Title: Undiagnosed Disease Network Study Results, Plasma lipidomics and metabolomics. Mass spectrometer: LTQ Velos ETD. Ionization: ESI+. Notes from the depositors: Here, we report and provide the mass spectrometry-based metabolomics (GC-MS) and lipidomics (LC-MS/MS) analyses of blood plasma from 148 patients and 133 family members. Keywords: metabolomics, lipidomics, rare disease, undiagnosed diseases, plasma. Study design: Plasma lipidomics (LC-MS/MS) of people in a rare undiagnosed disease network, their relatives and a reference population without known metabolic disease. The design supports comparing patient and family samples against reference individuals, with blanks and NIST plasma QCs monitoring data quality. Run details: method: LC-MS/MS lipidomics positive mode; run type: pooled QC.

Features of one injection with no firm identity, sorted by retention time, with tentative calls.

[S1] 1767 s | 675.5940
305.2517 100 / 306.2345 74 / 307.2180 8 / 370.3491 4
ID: Composition C45H78NaO2+; not identified further. What was isolated is the M+2 isotope of that ion.

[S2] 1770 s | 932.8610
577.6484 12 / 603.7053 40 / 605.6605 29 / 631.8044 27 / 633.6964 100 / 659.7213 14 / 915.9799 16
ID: Best ion formula, uncertain: C59H114NO6+.

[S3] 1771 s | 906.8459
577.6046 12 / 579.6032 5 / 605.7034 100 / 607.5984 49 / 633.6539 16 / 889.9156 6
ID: Best ion formula, uncertain: C57H112NO6+.

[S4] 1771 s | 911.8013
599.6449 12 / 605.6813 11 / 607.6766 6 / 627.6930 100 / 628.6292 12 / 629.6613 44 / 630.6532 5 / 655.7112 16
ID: Best ion formula, uncertain: C57H108NaO6+.

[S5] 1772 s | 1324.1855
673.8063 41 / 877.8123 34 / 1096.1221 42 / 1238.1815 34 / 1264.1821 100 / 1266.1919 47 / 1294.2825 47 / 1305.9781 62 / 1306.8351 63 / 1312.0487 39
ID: Composition C90H156NaO4+; not identified further. Another ion of the same compound would help confirm this.

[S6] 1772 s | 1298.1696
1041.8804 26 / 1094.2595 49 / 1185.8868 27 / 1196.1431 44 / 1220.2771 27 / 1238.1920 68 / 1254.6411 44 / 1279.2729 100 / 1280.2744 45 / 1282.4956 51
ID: Composition C90H153O4+; not identified further. Another ion of the same compound would help confirm this.

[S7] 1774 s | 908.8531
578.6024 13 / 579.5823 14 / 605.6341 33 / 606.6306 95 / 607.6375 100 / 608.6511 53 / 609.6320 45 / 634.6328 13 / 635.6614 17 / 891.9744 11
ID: Best ion formula, uncertain: C57H112NO6+. What was isolated is the M+2 isotope of that ion.

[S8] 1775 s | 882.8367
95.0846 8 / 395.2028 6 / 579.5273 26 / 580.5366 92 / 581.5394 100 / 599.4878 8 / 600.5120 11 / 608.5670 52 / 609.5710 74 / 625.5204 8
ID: Best ion formula, uncertain: C55H110NO6+. What was isolated is the M+2 isotope of that ion.

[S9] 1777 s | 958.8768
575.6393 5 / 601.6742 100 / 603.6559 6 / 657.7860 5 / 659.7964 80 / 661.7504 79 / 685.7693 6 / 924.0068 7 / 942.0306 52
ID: Best ion formula, uncertain: C61H116NO6+.

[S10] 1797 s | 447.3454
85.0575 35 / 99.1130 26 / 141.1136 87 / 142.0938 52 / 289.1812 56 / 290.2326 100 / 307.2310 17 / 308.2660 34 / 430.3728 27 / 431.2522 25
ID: Best ion formula, uncertain: C28H47O4+. A better scan would help confirm this. Some main peaks are unassigned, so the spectrum may be mixed.

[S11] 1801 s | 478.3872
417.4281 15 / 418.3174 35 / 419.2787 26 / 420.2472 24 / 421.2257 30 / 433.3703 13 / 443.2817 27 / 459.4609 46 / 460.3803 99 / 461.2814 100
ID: Composition C29H52NO4+; not identified further. A better scan would help confirm this.

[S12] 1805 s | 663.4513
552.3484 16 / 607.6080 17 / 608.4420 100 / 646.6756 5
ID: Best ion formula, uncertain: C42H64O4P+. A better scan would help confirm this. Some main peaks are unassigned, so the spectrum may be mixed.

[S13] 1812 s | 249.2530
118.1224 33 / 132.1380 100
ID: Fragments with one fitting formula: 132.1380 C7H18NO+, 118.1224 C6H16NO+. No confident formula. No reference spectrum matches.

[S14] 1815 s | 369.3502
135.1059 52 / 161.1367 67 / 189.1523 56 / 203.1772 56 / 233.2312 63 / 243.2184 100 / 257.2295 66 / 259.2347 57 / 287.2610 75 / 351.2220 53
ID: Best ion formula, uncertain: C27H45+. A better scan would help confirm this.

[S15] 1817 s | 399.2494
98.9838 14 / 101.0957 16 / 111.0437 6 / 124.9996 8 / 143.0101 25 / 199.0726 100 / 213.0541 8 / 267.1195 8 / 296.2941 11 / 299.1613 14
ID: Likely Tri(butoxyethyl)phosphate, CCCCOCCOP(=O)(OCCOCCCC)OCCOCCCC (C18H39O7P, [M+H]+). Likely class: Organic phosphoric acids and derivatives. (p = 0.89).
Peaks:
- 98.9838 = H4O4P+
- 101.0957 = C6H13O+ from *CCOCCCC
- 111.0437 = C6H7O2+
- 124.9996 = C2H6O4P+
- 143.0101 = C2H8O5P+
- 199.0726 = C6H16O5P+
- 299.1613 = C12H28O6P+ from *OP(=O)(OCCOCCCC)OCCOCCCC
Structure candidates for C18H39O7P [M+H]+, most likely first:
- 0.89 Tri(butoxyethyl)phosphate, CCCCOCCOP(=O)(OCCOCCCC)OCCOCCCC
- 0.11 not listed

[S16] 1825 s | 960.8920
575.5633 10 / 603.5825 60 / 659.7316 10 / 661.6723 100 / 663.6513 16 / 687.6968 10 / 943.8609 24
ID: Best ion formula, uncertain: C61H118NO6+. (p = 0.68).
Peaks:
- 687.6968 = C47H91O2+

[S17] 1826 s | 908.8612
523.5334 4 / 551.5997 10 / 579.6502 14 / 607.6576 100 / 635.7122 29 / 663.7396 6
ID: Composition C57H114NO6+; not identified further. A better scan would help confirm this.

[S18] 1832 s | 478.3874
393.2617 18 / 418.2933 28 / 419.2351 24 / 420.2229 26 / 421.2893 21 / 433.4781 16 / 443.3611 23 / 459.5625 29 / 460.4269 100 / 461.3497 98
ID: Best ion formula, uncertain: C29H52NO4+.

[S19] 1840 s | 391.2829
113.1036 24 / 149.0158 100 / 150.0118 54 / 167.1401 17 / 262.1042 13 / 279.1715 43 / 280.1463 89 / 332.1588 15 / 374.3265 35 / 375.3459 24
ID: Best ion formula, uncertain: C24H39O4+. A better scan would help confirm this. Some main peaks are unassigned, so the spectrum may be mixed.

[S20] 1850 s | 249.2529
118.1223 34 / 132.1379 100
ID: Fragments with one fitting formula: 132.1379 C7H18NO+, 118.1223 C6H16NO+. No confident formula. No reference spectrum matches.

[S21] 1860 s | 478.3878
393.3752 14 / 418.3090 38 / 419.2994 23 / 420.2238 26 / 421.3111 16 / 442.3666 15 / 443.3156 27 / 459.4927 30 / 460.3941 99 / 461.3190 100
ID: Best ion formula, uncertain: C29H52NO4+.

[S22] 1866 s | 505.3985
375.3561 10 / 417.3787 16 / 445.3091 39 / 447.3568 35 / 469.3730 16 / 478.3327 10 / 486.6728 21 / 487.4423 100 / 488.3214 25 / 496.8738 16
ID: Best ion formula, uncertain: C30H53N2O4+. A better scan would help confirm this.

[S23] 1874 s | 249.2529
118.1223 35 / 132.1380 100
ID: Fragments with one fitting formula: 132.1380 C7H18NO+, 118.1223 C6H16NO+. No confident formula. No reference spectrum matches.

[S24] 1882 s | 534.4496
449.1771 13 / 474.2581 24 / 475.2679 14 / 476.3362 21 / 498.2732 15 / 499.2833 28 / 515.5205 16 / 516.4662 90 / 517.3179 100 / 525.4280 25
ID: Best ion formula, uncertain: C33H60NO4+. A better scan would help confirm this. Some main peaks are unassigned, so the spectrum may be mixed.

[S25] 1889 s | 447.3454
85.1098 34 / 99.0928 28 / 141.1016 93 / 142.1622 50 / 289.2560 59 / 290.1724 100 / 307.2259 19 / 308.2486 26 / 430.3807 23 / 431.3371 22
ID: Best ion formula, uncertain: C28H47O4+. A better scan would help confirm this. Some main peaks are unassigned, so the spectrum may be mixed.

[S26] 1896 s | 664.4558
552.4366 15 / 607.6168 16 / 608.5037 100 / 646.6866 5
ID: Best ion formula, uncertain: C42H64O4P+. What was isolated is the M+1 isotope of that ion.

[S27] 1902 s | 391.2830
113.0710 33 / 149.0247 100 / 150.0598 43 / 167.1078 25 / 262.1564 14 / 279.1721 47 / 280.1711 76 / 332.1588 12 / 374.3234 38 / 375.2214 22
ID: Best ion formula, uncertain: C24H39O4+. Some main peaks are unassigned, so the spectrum may be mixed.

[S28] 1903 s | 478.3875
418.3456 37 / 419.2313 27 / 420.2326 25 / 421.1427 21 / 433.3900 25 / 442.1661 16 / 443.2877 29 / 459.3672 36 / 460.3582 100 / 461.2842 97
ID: Best ion formula, uncertain: C29H52NO4+.

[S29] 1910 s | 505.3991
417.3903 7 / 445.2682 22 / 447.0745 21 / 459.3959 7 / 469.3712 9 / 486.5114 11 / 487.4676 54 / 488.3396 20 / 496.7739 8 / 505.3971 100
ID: Best ion formula, uncertain: C30H53N2O4+. A better scan would help confirm this.

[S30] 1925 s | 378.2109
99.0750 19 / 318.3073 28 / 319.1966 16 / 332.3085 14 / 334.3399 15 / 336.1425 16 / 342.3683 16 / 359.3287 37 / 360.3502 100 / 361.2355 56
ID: Best ion formula, uncertain: C17H32NO8+. A better scan would help confirm this.

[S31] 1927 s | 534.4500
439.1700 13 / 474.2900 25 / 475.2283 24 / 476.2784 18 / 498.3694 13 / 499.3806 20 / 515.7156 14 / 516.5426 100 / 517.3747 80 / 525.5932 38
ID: Best ion formula, uncertain: C33H60NO4+. A better scan would help confirm this. Some main peaks are unassigned, so the spectrum may be mixed.

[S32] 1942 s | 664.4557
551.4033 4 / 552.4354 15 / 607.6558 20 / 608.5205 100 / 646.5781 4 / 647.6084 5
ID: Best ion formula, uncertain: C42H64O4P+. What was isolated is the M+1 isotope of that ion.

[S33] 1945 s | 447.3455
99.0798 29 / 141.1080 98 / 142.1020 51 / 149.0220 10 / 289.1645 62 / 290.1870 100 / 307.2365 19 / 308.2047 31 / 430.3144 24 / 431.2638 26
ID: Best ion formula, uncertain: C28H47O4+. Some main peaks are unassigned, so the spectrum may be mixed.

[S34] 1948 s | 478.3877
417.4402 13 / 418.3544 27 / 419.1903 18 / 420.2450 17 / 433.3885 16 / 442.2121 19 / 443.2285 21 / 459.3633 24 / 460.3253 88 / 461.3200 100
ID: Best ion formula, uncertain: C29H52NO4+.
